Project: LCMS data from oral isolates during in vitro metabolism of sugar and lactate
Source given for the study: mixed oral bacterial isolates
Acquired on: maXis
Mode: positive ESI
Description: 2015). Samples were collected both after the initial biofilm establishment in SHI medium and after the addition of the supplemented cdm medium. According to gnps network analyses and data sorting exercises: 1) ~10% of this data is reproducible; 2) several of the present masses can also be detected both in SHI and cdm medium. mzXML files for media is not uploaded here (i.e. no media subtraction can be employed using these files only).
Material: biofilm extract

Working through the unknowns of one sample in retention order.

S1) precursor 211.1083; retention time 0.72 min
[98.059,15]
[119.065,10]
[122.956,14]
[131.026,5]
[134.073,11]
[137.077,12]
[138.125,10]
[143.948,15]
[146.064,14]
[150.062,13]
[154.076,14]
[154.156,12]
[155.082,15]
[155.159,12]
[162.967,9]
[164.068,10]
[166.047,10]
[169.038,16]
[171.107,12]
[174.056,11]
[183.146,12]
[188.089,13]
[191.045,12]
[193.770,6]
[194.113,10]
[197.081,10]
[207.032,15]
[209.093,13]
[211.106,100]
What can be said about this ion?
Tentative composition C10H15N2O3+. This ion alone may not settle the call.

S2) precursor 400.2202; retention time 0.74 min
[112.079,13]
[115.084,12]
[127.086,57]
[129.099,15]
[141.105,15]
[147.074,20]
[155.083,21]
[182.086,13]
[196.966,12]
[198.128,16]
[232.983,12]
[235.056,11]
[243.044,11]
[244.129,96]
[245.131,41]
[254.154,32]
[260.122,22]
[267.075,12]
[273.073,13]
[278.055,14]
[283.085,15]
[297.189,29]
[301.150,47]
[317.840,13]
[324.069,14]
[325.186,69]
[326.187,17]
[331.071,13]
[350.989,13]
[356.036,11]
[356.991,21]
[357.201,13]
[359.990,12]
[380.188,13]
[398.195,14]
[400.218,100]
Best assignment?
C17H30N5O6+; most likely C17H29N5O6 as [M+H]+. No structure assigned. This scan alone may not settle the call. Estimated probability 0.77.
Peak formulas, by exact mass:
  400.218 C17H30N5O6+ precursor
  325.186 C15H25N4O4+
  301.150 C12H21N4O5+
  260.122 C10H18N3O5+
  244.129 C10H18N3O4+
  198.128 C14H16N+
  155.083 C7H11N2O2+
  127.086 C6H11N2O+
Candidates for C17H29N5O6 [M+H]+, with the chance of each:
  CC(NC(=O)C1CCCN1C(=O)CNC(=O)C(N)C(C)C)C(=O)NCC(=O)O (in silico) (0.16)
  something else (0.84)

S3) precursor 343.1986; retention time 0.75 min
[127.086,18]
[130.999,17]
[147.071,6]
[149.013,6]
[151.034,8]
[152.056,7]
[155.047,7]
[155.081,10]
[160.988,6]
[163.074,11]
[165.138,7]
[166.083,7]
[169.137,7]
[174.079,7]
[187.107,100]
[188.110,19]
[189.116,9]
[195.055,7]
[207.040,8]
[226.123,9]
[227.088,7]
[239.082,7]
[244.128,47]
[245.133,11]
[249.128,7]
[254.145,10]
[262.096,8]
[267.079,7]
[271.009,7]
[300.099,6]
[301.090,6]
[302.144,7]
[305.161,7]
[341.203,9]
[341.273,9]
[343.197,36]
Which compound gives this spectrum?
C15H27N4O5+; most likely C15H26N4O5 as [M+H]+. No structure assigned. This scan alone may not settle the call. Estimated probability 0.76.
Peak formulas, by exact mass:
  343.197 C15H27N4O5+ precursor
  244.128 C10H18N3O4+
  187.107 C8H15N2O3+
  165.138 C10H17N2+
  163.074 C10H11O2+
  155.081 C7H11N2O2+
  152.056 C4H10NO5+
  151.034 C3H7N2O5+
  130.999 C4H3O5+
  127.086 C6H11N2O+
Candidates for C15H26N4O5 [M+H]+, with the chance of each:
  CC(NC(=O)C1CCCN1C(=O)CNC(=O)C(N)C(C)C)C(=O)O (in silico) (0.16)
  something else (0.84)

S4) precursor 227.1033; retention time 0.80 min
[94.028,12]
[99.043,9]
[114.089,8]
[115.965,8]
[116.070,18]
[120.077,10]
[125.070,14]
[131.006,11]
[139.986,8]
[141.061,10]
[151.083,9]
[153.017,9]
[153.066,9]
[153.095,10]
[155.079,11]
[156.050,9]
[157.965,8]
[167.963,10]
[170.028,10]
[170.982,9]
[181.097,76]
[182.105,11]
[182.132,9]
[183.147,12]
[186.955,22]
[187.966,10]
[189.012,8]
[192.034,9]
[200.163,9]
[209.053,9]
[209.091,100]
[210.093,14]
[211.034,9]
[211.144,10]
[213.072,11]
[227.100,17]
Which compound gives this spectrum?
C10H15N2O4+; most likely C10H14N2O4 as [M+H]+. No structure assigned. Estimated probability 0.75.
Peak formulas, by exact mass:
  227.100 C10H15N2O4+ precursor
  209.091 C10H13N2O3+
  181.097 C9H13N2O2+
  153.066 C7H9N2O2+
  153.017 C7H5O4+
  125.070 C6H9N2O+
  116.070 C5H10NO2+
  99.043 C5H7O2+
  94.028 C5H4NO+

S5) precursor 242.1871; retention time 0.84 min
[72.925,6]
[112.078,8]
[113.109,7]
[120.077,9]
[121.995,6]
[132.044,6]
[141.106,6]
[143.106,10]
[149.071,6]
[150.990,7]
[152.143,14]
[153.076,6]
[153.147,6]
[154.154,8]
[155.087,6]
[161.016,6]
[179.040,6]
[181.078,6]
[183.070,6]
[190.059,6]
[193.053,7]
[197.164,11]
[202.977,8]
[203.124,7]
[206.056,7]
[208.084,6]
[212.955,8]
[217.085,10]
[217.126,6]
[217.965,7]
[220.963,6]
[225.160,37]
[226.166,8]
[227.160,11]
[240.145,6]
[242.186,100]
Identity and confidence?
Tentative composition C12H24N3O2+. This scan alone may not settle the call.

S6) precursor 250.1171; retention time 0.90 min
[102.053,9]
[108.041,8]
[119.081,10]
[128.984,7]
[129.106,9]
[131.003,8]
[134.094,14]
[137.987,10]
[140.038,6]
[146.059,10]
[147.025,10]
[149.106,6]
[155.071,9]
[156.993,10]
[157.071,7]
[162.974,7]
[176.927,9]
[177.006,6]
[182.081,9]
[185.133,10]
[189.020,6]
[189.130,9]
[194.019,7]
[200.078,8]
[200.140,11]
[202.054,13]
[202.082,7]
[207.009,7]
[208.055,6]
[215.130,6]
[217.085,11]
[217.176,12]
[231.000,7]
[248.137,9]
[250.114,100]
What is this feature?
Tentative composition C10H17N3NaO3+. This ion alone may not settle the call.

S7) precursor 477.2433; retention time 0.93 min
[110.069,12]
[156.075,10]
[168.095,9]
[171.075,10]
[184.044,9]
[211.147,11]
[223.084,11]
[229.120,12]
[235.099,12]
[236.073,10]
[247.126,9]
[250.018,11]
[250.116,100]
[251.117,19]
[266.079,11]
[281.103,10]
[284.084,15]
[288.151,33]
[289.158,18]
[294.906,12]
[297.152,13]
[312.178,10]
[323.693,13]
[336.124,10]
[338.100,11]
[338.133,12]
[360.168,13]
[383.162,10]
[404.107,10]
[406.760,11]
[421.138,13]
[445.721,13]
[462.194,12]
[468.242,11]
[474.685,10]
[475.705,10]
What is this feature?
C20H34N6NaO6+; most likely C10H17N3O3 as [2M+Na]+. No structure assigned. This ion alone may not settle the call. Estimated probability 0.76.
Peak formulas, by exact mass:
  281.103 C14H17O6+
  266.079 C11H12N3O5+
  236.073 C7H11N5NaO3+

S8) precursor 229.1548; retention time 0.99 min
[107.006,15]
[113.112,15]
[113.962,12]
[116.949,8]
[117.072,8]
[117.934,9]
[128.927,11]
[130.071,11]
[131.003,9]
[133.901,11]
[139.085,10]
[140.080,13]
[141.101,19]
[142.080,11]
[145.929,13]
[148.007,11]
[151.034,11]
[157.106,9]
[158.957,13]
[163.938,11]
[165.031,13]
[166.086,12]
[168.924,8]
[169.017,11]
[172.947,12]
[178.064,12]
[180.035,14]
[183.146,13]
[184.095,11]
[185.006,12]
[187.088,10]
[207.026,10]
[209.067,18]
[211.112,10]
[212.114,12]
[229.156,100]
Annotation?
Tentative composition C11H21N2O3+. This spectrum alone may not be enough to confirm it. Some main peaks are unassigned, so the spectrum may be mixed.

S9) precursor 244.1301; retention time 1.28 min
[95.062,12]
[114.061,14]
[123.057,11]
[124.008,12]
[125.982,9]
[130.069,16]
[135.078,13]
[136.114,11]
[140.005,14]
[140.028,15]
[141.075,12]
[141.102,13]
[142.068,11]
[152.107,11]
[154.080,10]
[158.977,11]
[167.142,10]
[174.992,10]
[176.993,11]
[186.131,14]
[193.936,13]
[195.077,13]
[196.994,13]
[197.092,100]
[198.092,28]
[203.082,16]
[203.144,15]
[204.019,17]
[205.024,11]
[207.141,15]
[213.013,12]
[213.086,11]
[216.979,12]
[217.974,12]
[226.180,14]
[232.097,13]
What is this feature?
Losses from the precursor: CH5N to 213.086. By mass alone: 136.114 C9H14N+, 95.062 C5H7N2+.

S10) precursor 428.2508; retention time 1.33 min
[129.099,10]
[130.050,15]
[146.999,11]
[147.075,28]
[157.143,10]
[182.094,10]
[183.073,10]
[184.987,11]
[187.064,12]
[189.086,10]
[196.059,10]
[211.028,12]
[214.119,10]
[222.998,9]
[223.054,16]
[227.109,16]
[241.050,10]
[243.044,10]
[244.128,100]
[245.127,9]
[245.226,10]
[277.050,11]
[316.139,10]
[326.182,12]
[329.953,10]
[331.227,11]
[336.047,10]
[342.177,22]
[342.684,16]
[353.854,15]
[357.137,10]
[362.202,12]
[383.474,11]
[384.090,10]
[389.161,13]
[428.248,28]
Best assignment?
C19H34N5O6+; most likely C19H33N5O6 as [M+H]+. No structure assigned. This scan alone may not settle the call. Estimated probability 0.90.
Peak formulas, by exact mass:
  428.248 C19H34N5O6+ precursor
  362.202 C14H28N5O6+
  326.182 C14H24N5O4+
  245.127 C9H17N4O4+
  244.128 C10H18N3O4+
  227.109 C15H15O2+
  214.119 C9H16N3O3+
  189.086 C7H13N2O4+
  157.143 C7H17N4+
  147.075 C5H11N2O3+
  130.050 C5H8NO3+
Candidates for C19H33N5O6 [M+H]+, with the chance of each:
  CCC(C)C(NC(=O)C(C)N)C(=O)N1CCCC1C(=O)NC(CCC(N)=O)C(=O)O (in silico) (0.11)
  CC(C)CC(NC(=O)C(C)N)C(=O)N1CCCC1C(=O)NC(CCC(N)=O)C(=O)O (in silico) (0.07)
  something else (0.82)

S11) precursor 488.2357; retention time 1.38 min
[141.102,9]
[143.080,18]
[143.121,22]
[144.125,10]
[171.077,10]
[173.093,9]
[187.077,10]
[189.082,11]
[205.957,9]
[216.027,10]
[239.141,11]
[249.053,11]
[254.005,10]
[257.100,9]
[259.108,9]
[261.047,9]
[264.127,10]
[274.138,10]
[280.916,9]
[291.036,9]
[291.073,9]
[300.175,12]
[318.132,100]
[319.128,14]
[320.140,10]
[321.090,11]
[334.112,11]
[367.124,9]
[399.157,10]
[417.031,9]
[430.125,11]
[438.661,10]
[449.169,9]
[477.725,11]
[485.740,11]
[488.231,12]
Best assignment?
[M+H]+ of C24H33N5O4S; a weak lead is Cc1ncsc1-c1ccc(CNC(=O)C2CC(O)CN2C(=O)C(NC(=O)CN)C(C)(C)C)cc1 or something close to it. This scan alone may not settle the call. Estimated probability 0.63.
Peak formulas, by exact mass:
  488.231 C24H34N5O4S+ precursor
  334.112 C17H20NO4S+
  321.090 C15H17N2O4S+
  318.132 C21H20NS+
  274.138 C15H20N3S+
  249.053 C16H9O3+
  216.027 C11H6NO4+
  187.077 C9H15O2S+
  173.093 C7H13N2O3+
  171.077 C7H11N2O3+
  141.102 C7H13N2O+
Candidates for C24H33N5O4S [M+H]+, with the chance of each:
  Cc1ncsc1-c1ccc(CNC(=O)C2CC(O)CN2C(=O)C(NC(=O)CN)C(C)(C)C)cc1 (0.63)
  something else (0.37)

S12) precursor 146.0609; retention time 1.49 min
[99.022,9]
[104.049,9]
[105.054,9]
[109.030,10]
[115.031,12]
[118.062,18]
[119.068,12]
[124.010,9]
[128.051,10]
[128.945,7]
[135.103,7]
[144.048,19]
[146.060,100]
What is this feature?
Tentative composition C9H8NO+.

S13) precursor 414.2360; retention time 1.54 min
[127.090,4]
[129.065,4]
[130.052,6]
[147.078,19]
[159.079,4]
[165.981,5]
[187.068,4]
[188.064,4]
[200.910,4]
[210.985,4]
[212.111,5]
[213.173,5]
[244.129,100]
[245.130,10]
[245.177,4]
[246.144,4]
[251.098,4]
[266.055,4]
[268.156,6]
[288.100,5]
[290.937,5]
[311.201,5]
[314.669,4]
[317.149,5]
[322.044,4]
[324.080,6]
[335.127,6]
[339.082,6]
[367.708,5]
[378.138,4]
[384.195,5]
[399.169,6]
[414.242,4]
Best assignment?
C18H32N5O6+; most likely C18H31N5O6 as [M+H]+. No structure assigned. This scan alone may not settle the call. Estimated probability 0.82.
Peak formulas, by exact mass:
  317.149 C17H21N2O4+
  251.098 C7H15N4O6+
  246.144 C10H20N3O4+
  244.129 C10H18N3O4+
  212.111 C7H18NO6+
  147.078 C5H11N2O3+
  129.065 C5H9N2O2+
Candidates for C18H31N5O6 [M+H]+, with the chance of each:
  CCC(C)C(NC(=O)CN)C(=O)N1CCCC1C(=O)NC(CCC(N)=O)C(=O)O (in silico) (0.09)
  CC(C)CC(NC(=O)CN)C(=O)N1CCCC1C(=O)NC(CCC(N)=O)C(=O)O (in silico) (0.04)
  something else (0.87)

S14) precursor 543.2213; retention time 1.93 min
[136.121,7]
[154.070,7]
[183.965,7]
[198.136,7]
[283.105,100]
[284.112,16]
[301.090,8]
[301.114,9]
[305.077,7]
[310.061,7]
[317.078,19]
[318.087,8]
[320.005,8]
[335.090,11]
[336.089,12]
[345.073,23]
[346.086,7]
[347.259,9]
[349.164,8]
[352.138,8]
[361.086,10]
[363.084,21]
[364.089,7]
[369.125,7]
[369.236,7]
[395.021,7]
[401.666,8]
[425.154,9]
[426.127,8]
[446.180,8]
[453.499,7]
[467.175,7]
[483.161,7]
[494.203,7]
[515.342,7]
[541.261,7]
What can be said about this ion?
The ion is C28H32N4NaO6+. This scan alone may not settle the call. Estimated probability 0.96.
Peak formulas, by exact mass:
  483.161 C25H24N4NaO5+
  426.127 C24H21NNaO5+
  369.236 C26H29N2+
  310.061 C17H9N3NaO2+
  154.070 C4H12NO5+

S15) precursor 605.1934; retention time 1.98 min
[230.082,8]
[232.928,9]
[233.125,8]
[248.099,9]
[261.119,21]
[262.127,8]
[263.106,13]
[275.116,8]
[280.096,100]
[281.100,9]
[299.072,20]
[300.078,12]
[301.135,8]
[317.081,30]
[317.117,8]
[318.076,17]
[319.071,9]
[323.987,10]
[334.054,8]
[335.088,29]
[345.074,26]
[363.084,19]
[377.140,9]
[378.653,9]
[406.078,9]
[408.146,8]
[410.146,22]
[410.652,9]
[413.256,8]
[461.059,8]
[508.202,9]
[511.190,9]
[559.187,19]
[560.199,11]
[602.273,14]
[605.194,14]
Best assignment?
Candidate ion formulas, none certain: C26H39O12P2+ 0.12. Losses from the precursor: CH2O2 to 559.187.
